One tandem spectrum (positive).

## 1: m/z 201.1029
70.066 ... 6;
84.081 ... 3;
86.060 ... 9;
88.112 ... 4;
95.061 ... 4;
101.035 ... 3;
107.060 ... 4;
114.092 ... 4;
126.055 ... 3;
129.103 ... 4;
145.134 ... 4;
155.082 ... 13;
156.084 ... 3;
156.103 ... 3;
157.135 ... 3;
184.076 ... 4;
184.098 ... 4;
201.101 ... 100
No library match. No formula scored well. Mass differences fit NH3 to 184.076. Small ions: 107.060 C6H7N2+, 95.061 C5H7N2+. Retention time: 61 s.

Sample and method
Organism: Homo sapiens
Instrument: Q Exactive
Method: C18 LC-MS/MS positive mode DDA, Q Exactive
Treatment: hydrogen peroxide bleaching
Material: tooth crown (enamel and dentin)
Data set: phase 3 300 human teeth samples
